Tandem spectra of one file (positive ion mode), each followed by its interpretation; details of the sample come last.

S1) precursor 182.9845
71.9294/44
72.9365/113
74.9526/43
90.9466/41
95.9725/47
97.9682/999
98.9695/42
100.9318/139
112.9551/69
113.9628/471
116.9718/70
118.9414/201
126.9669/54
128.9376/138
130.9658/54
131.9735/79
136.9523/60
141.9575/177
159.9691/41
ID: Likely inorganic or metal-containing ion. Retention time: 12.4 min.

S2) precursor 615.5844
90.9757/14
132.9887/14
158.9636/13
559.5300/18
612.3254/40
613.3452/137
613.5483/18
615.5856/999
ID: Likely inorganic or metal-containing ion. A better scan would help confirm this. Retention time: 11.6 min.

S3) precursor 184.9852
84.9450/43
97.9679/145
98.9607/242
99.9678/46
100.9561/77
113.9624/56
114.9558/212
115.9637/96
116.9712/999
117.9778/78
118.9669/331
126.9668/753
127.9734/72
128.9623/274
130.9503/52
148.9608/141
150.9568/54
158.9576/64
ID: Likely inorganic or metal-containing ion. Retention time: 12.2 min.

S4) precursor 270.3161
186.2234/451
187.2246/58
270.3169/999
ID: Composition C18H40N+; not identified further. A better scan would help confirm this. Retention time: 10.9 min.

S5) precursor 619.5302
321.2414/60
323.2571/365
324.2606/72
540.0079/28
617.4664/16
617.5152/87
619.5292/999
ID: Tentatively dinonan-5-yl 10-hydroxynonadecanedioate, CCCCC(CCCC)OC(=O)CCCCCCCCC(O)CCCCCCCCC(=O)OC(CCCC)CCCC or a related isomer (C37H72O5, [M+Na]+). Likely class: Fatty Acyls. Another ion of the same compound would help confirm this. Retention time: 10.9 min.

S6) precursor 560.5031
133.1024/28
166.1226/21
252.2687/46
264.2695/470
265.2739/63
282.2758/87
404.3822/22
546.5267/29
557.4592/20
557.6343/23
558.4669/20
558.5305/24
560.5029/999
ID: Likely the lipid Cer 34:1;O2 (C34H67NO3, [M+Na]+). Another ion of the same compound would help confirm this. Retention time: 10.6 min.
Peak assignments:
  166.1226 C10H16NO+
  252.2687 C17H34N+
  264.2695 C18H34N+
  282.2758 C18H36NO+
  404.3822 C25H51NNaO+
  560.5029 precursor

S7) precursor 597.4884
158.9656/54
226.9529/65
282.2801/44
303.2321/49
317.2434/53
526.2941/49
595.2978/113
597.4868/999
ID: Tentative composition C37H66NaO4+. Another ion of the same compound would help confirm this. Retention time: 11.3 min.

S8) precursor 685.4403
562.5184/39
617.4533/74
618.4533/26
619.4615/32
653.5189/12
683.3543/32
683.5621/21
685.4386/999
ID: Composition C42H63NaO4P+; not identified further. Another ion of the same compound would help confirm this. Retention time: 10.8 min.

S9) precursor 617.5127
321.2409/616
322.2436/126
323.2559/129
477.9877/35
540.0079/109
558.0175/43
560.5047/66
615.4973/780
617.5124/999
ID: Tentative composition C37H70NaO5+. Retention time: 10.6 min.

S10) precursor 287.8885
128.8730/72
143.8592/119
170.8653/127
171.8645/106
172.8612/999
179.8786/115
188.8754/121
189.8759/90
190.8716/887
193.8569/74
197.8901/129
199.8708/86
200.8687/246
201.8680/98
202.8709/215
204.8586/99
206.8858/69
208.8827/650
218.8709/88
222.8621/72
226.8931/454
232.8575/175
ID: Likely inorganic or metal-containing ion. Retention time: 12.4 min.

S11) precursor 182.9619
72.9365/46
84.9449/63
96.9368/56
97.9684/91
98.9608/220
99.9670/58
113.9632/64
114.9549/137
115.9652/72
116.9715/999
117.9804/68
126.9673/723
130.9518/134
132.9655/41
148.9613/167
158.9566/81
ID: Likely inorganic or metal-containing ion. Retention time: 12.2 min.

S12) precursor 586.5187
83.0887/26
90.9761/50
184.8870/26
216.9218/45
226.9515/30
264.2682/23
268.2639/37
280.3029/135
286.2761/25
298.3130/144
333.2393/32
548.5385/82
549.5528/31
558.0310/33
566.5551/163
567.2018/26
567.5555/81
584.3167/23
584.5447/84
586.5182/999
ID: Composition C36H69NNaO3+; not identified further. Another ion of the same compound would help confirm this. Retention time: 10.7 min.

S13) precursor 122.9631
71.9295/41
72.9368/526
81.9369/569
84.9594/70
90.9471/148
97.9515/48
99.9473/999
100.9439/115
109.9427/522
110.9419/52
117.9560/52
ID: Likely inorganic or metal-containing ion. Retention time: 12.4 min.

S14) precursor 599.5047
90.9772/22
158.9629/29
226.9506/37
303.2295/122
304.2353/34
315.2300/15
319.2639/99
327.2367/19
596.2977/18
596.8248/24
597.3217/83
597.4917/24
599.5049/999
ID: Tentative composition C37H68NaO4+. A better scan would help confirm this. Retention time: 11.7 min.

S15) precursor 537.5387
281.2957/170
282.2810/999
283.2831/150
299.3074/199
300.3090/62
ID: Composition C34H69N2O2+; not identified further. A better scan would help confirm this. Retention time: 11.3 min.

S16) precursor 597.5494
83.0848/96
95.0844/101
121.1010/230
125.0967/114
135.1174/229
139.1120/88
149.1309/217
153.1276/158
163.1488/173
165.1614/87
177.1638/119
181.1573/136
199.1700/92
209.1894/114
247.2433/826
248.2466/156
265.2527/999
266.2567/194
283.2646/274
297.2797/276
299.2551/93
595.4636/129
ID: Ion C37H73O5+, likely [M+H]+ of C37H72O5; structure open. Likely class: Fatty Acyls. Retention time: 10.9 min.
Peak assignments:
  83.0848 C6H11+
  95.0844 C7H11+
  121.1010 C9H13+
  125.0967 C8H13O+
  135.1174 C10H15+
  139.1120 C9H15O+
  149.1309 C11H17+
  153.1276 C10H17O+
  163.1488 C12H19+
  177.1638 C13H21+
  181.1573 C12H21O+
  199.1700 C12H23O2+
  209.1894 C14H25O+
  247.2433 C18H31+
  265.2527 C18H33O+
  283.2646 C18H35O2+
  297.2797 C19H37O2+
  299.2551 C18H35O3+
Chance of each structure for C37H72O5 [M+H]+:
  (18-methoxy-18-oxooctadecan-7-yl) 12-hydroxyoctadecanoate, CCCCCCC(O)CCCCCCCCCCC(=O)OC(CCCCCC)CCCCCCCCCCC(=O)OC: 26%
  not listed: 74%

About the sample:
Species: Homo sapiens
Instrument: maXis
Study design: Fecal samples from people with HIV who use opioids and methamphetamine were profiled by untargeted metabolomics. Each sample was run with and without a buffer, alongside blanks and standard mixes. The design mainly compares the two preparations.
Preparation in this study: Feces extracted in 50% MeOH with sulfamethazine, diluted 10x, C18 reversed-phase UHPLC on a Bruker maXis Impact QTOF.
Sample: material: feces; clinical group: HIV infection with opioid and methamphetamine addiction; method: C18 RP-UHPLC, Bruker maXis Impact; treatment: no buffer; extract: 50% methanol
Data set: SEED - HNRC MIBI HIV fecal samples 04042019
Tags: CMI, SEED, HIV, fecal, Human
MassIVE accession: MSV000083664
